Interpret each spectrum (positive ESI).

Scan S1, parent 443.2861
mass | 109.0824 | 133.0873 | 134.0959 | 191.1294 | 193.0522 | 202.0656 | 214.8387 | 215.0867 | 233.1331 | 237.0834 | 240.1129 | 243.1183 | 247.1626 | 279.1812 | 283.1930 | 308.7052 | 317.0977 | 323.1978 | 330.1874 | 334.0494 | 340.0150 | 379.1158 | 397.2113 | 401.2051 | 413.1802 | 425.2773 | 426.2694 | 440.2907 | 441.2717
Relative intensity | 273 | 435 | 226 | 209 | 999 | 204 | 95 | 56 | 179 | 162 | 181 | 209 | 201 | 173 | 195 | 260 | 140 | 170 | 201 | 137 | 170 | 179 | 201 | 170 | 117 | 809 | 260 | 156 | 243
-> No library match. Tentative formulas, best first: C19H44N2O7P+ 0.22; C26H39N2O4+ 0.20. Precursor loses H2O to 425.2773. Observed at 230 s.

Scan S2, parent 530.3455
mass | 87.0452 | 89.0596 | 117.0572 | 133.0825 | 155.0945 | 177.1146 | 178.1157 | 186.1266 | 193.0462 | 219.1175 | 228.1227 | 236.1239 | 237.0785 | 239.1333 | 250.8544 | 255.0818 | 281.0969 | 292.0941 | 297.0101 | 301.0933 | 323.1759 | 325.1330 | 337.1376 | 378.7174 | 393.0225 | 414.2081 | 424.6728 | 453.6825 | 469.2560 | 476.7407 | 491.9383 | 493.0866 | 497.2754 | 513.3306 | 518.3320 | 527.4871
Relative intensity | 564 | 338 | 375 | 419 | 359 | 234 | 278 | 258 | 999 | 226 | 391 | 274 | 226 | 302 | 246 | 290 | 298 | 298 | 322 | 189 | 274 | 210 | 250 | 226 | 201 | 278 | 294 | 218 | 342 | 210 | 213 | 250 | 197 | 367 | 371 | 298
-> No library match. No confident formula. Low-mass fragments fit 89.0596 C4H9O2+, 87.0452 C4H7O2+. Possible markers: 89.0596 (polyethylene glycol unit). Observed at 238 s.

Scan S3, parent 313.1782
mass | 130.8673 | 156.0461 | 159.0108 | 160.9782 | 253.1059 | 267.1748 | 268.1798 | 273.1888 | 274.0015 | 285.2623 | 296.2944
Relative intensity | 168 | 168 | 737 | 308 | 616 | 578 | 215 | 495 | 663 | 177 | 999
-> Best ion formula, uncertain: C15H30KO4+. This ion alone may not settle the call. Observed at 348 s.

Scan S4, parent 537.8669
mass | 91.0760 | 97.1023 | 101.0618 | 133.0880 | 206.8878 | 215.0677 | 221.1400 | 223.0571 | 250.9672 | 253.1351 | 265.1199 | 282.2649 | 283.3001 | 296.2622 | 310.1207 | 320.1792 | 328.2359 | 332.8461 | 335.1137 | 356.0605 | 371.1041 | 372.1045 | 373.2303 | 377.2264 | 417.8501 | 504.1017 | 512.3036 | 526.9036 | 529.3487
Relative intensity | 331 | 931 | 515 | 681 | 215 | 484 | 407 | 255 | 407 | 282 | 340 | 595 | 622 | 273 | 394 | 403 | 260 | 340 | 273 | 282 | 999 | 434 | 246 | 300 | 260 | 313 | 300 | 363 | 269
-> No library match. No confident formula. Low-mass fragments fit 97.1023 C7H13+, 91.0760 C4H11O2+. Observed at 465 s.

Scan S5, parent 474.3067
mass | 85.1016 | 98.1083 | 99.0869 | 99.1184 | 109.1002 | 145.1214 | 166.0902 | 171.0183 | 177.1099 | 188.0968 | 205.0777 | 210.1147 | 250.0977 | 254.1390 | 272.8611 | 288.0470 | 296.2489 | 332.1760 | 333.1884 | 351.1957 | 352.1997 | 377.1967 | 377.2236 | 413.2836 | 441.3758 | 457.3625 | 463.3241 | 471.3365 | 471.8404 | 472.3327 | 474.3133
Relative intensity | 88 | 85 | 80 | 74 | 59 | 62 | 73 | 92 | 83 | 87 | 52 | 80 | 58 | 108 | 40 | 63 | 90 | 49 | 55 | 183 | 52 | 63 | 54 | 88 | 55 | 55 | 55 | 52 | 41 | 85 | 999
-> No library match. No confident formula. Low-mass fragments fit 99.1184 C7H15+, 85.1016 C6H13+. Observed at 467 s.

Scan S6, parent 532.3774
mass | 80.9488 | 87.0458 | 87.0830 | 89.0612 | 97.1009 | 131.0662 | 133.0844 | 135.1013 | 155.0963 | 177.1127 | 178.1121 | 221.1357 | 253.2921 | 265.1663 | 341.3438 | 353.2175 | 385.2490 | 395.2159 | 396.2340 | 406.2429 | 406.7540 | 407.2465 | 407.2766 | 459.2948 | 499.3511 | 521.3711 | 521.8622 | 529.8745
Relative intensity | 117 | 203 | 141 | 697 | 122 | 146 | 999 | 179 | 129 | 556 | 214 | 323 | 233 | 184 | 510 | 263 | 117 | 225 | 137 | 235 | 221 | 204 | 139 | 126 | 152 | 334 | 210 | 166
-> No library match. Tentative formulas, best first: C28H55NO6P+ 0.15. Low-mass fragments fit 97.1009 C7H13+, 89.0612 C4H9O2+, 87.0458 C4H7O2+. Possible markers: 89.0612 (polyethylene glycol unit). Observed at 498 s.

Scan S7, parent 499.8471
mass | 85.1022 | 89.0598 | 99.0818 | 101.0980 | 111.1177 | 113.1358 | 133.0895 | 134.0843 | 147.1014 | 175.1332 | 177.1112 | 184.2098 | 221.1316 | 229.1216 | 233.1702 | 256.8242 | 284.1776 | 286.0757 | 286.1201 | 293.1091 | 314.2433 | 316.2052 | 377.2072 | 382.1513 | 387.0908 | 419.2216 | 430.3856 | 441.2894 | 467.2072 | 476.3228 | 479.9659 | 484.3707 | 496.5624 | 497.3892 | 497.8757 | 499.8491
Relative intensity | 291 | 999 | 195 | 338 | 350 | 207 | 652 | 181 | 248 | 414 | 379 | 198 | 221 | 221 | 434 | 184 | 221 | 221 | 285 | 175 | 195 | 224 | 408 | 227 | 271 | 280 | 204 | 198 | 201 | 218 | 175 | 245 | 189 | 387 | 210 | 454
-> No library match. No confident formula. Low-mass fragments fit 111.1177 C8H15+, 89.0598 C4H9O2+, 85.1022 C6H13+. Possible markers: 89.0598 (polyethylene glycol unit). Observed at 502 s.

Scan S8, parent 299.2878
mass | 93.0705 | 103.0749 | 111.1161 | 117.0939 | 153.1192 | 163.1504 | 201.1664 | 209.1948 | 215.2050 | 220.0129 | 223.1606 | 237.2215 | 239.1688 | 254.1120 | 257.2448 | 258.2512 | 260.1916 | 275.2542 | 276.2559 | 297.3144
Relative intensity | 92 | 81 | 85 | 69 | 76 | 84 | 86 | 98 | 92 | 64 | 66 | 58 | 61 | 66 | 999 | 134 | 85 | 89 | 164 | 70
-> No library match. No confident formula. Low-mass fragments fit 93.0705 C7H9+. Observed at 539 s.

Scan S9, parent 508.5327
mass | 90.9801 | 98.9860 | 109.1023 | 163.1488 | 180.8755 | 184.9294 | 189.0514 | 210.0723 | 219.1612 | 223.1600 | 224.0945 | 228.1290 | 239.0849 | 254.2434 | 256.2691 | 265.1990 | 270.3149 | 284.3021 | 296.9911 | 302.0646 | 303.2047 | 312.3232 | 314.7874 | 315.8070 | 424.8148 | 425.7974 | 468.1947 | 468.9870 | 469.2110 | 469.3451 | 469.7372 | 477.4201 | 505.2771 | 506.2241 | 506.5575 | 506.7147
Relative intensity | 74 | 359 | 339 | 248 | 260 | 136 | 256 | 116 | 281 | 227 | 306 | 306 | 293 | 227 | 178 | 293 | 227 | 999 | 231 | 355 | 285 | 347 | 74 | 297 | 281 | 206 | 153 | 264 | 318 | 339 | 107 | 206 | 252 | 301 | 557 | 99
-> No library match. No confident formula. Low-mass fragments fit 163.1488 C12H19+, 109.1023 C8H13+. Observed at 548 s.

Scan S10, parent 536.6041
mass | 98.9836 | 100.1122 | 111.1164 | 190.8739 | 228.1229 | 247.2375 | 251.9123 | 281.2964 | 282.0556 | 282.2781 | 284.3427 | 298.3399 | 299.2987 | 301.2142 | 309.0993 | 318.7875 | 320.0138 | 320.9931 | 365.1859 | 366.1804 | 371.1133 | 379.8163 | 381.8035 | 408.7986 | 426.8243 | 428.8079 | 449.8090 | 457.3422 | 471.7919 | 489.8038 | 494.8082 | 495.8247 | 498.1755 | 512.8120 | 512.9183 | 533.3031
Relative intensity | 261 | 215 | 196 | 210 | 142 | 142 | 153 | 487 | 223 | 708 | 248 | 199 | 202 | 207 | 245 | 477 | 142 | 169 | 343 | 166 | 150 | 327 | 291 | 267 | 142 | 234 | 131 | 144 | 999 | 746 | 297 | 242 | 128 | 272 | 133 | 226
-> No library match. No confident formula. Low-mass fragments fit 111.1164 C8H15+, 100.1122 C6H14N+. Observed at 576 s.

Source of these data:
Mass spectrometer: maXis
Preparation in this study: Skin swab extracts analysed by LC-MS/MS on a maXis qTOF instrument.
Run type: pooled QC
Title: skin swabs
